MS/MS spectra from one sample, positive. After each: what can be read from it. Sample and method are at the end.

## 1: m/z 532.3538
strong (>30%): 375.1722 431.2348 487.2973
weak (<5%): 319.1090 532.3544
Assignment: Precursor loses C2H7N to 487.2973. Candidate ion formulas, none certain: C31H51NO4P+ (100% of fragment height). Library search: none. RT = 5.8 min

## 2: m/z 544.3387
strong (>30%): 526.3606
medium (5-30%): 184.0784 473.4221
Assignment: Tentative composition C28H51NO7P+. Much of the strong signal is not assigned to this ion. RT = 6.7 min

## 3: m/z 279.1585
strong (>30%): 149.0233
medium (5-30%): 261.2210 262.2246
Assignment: Likely formula C16H22O4 ([M+H]+, ion C16H23O4+). Likely class: Benzene and substituted derivatives. RT = 5.5 min.
Peaks:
- 149.0233 C8H5O3+
Ranked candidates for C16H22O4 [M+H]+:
- Dibutyl phthalate, CCCCOC(=O)c1ccccc1C(=O)OCCCC, p=30%
- Diisobutyl phthalate, CC(C)COC(=O)c1ccccc1C(=O)OCC(C)C, p=7%
- MEHP, CCCCC(CC)COC(=O)c1ccccc1C(=O)O, p=5%
- not listed, p=58%

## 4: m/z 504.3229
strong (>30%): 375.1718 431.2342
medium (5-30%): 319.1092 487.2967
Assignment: Tentative composition C29H47NO4P+. RT = 5.9 min.
Peaks:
- 319.1092 C17H20O4P+
- 375.1718 C21H28O4P+
- 431.2342 C25H36O4P+
- 487.2967 C29H44O4P+
Ranked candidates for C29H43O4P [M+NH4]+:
- CC(C)(C)c1cc2c(c(C(C)(C)C)c1)OP(=O)(O)Oc1c(cc(C(C)(C)C)cc1C(C)(C)C)C2, p=47%
- not listed, p=53%

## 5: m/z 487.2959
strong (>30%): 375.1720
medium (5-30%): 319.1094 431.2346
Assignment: Tentatively CC(C)(C)c1cc2c(c(C(C)(C)C)c1)OP(=O)(O)Oc1c(cc(C(C)(C)C)cc1C(C)(C)C)C2 (C29H43O4P, [M+H]+). Likely class: Organic phosphoric acids and derivatives. RT = 5.5 min.
Peaks:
- 319.1094 C17H20O4P+
- 375.1720 C21H28O4P+
- 431.2346 C25H36O4P+
Ranked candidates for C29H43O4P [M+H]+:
- CC(C)(C)c1cc2c(c(C(C)(C)C)c1)OP(=O)(O)Oc1c(cc(C(C)(C)C)cc1C(C)(C)C)C2, p=54%
- CC(C)(C)c1ccc2c(C(C)(C)C)c1Cc1c(C(C)(C)C)ccc(c1C(C)(C)C)OP(=O)(O)O2, p=4%
- COP1(=O)Oc2c(cc(C(C)(C)C)cc2C(C)(C)C)-c2cc(C(C)(C)C)cc(C(C)(C)C)c2O1, p=4%
- CC(C)(C)c1cc2c(c(C(C)(C)C)c1)Cc1c(cc(C(C)(C)C)cc1C(C)(C)C)OP(=O)(O)O2, p=4%
- not listed, p=34%

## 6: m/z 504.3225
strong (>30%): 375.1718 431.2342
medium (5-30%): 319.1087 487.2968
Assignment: Tentative composition C29H47NO4P+. RT = 5.7 min.
Peaks:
- 319.1087 C17H20O4P+
- 375.1718 C21H28O4P+
- 431.2342 C25H36O4P+
- 487.2968 C29H44O4P+
Ranked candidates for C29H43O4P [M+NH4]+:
- CC(C)(C)c1cc2c(c(C(C)(C)C)c1)OP(=O)(O)Oc1c(cc(C(C)(C)C)cc1C(C)(C)C)C2, p=47%
- not listed, p=53%

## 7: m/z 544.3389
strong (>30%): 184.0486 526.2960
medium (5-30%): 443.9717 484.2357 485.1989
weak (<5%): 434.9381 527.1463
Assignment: Tentative composition C28H51NO7P+. A better scan would help confirm this. Much of the strong signal is not assigned to this ion. RT = 6.5 min

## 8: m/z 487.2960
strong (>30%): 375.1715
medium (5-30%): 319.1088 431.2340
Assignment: Tentatively CC(C)(C)c1cc2c(c(C(C)(C)C)c1)OP(=O)(O)Oc1c(cc(C(C)(C)C)cc1C(C)(C)C)C2 (C29H43O4P, [M+H]+). Likely class: Organic phosphoric acids and derivatives. RT = 6.1 min.
Peaks:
- 319.1088 C17H20O4P+
- 375.1715 C21H28O4P+
- 431.2340 C25H36O4P+
Ranked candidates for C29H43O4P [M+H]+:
- CC(C)(C)c1cc2c(c(C(C)(C)C)c1)OP(=O)(O)Oc1c(cc(C(C)(C)C)cc1C(C)(C)C)C2, p=54%
- CC(C)(C)c1ccc2c(C(C)(C)C)c1Cc1c(C(C)(C)C)ccc(c1C(C)(C)C)OP(=O)(O)O2, p=4%
- COP1(=O)Oc2c(cc(C(C)(C)C)cc2C(C)(C)C)-c2cc(C(C)(C)C)cc(C(C)(C)C)c2O1, p=4%
- CC(C)(C)c1cc2c(c(C(C)(C)C)c1)Cc1c(cc(C(C)(C)C)cc1C(C)(C)C)OP(=O)(O)O2, p=4%
- not listed, p=34%

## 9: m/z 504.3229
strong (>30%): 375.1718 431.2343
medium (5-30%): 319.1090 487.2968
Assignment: Tentative composition C29H47NO4P+. RT = 5.5 min.
Peaks:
- 319.1090 C17H20O4P+
- 375.1718 C21H28O4P+
- 431.2343 C25H36O4P+
- 487.2968 C29H44O4P+
Ranked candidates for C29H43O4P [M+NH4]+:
- CC(C)(C)c1cc2c(c(C(C)(C)C)c1)OP(=O)(O)Oc1c(cc(C(C)(C)C)cc1C(C)(C)C)C2, p=47%
- not listed, p=53%

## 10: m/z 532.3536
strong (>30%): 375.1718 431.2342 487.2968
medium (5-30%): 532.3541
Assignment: Precursor loses C2H7N to 487.2968. Candidate ion formulas, none certain: C31H51NO4P+ (100% of fragment height). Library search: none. RT = 6.0 min

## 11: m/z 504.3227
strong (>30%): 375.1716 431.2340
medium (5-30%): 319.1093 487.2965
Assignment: Tentative composition C29H47NO4P+. RT = 6.1 min.
Peaks:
- 319.1093 C17H20O4P+
- 375.1716 C21H28O4P+
- 431.2340 C25H36O4P+
- 487.2965 C29H44O4P+
Ranked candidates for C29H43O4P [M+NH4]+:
- CC(C)(C)c1cc2c(c(C(C)(C)C)c1)OP(=O)(O)Oc1c(cc(C(C)(C)C)cc1C(C)(C)C)C2, p=47%
- not listed, p=53%

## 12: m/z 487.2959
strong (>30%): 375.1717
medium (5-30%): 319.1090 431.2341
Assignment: Tentatively CC(C)(C)c1cc2c(c(C(C)(C)C)c1)OP(=O)(O)Oc1c(cc(C(C)(C)C)cc1C(C)(C)C)C2 (C29H43O4P, [M+H]+). Likely class: Organic phosphoric acids and derivatives. RT = 5.4 min.
Peaks:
- 319.1090 C17H20O4P+
- 375.1717 C21H28O4P+
- 431.2341 C25H36O4P+
Ranked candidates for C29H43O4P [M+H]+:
- CC(C)(C)c1cc2c(c(C(C)(C)C)c1)OP(=O)(O)Oc1c(cc(C(C)(C)C)cc1C(C)(C)C)C2, p=54%
- CC(C)(C)c1ccc2c(C(C)(C)C)c1Cc1c(C(C)(C)C)ccc(c1C(C)(C)C)OP(=O)(O)O2, p=4%
- COP1(=O)Oc2c(cc(C(C)(C)C)cc2C(C)(C)C)-c2cc(C(C)(C)C)cc(C(C)(C)C)c2O1, p=4%
- CC(C)(C)c1cc2c(c(C(C)(C)C)c1)Cc1c(cc(C(C)(C)C)cc1C(C)(C)C)OP(=O)(O)O2, p=4%
- not listed, p=34%

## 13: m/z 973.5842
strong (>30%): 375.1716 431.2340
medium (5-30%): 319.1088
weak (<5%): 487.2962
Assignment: Tentative composition C58H87O8P2+. RT = 6.0 min.
Peaks:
- 319.1088 C17H20O4P+
- 375.1716 C21H28O4P+
- 431.2340 C25H36O4P+
Ranked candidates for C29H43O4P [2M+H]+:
- CC(C)(C)c1cc2c(c(C(C)(C)C)c1)OP(=O)(O)Oc1c(cc(C(C)(C)C)cc1C(C)(C)C)C2, p=30%
- not listed, p=70%

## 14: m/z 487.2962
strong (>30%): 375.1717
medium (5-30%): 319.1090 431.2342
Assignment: Tentatively CC(C)(C)c1cc2c(c(C(C)(C)C)c1)OP(=O)(O)Oc1c(cc(C(C)(C)C)cc1C(C)(C)C)C2 (C29H43O4P, [M+H]+). Likely class: Organic phosphoric acids and derivatives. RT = 5.9 min.
Peaks:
- 319.1090 C17H20O4P+
- 375.1717 C21H28O4P+
- 431.2342 C25H36O4P+
Ranked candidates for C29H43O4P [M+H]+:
- CC(C)(C)c1cc2c(c(C(C)(C)C)c1)OP(=O)(O)Oc1c(cc(C(C)(C)C)cc1C(C)(C)C)C2, p=54%
- CC(C)(C)c1ccc2c(C(C)(C)C)c1Cc1c(C(C)(C)C)ccc(c1C(C)(C)C)OP(=O)(O)O2, p=4%
- COP1(=O)Oc2c(cc(C(C)(C)C)cc2C(C)(C)C)-c2cc(C(C)(C)C)cc(C(C)(C)C)c2O1, p=4%
- CC(C)(C)c1cc2c(c(C(C)(C)C)c1)Cc1c(cc(C(C)(C)C)cc1C(C)(C)C)OP(=O)(O)O2, p=4%
- not listed, p=34%

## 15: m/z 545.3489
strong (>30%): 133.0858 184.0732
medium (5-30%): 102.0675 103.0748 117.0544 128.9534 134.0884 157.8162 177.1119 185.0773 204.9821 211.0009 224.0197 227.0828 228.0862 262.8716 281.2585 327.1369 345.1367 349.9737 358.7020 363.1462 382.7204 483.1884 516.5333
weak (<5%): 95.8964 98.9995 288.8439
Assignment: Low-mass fragments fit 133.0858 C6H13O3+, 117.0544 C5H9O3+. Possible markers: 133.0858 (polyethylene glycol unit). No confident formula. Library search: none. RT = 6.2 min

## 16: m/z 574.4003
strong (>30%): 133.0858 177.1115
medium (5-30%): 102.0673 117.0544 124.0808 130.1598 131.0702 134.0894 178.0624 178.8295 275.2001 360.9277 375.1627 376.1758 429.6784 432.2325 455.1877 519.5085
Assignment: Low-mass fragments fit 133.0858 C6H13O3+, 131.0702 C6H11O3+, 117.0544 C5H9O3+. Possible markers: 133.0858 (polyethylene glycol unit). No confident formula. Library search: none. RT = 5.6 min

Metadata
Organism: Homo sapiens
Sample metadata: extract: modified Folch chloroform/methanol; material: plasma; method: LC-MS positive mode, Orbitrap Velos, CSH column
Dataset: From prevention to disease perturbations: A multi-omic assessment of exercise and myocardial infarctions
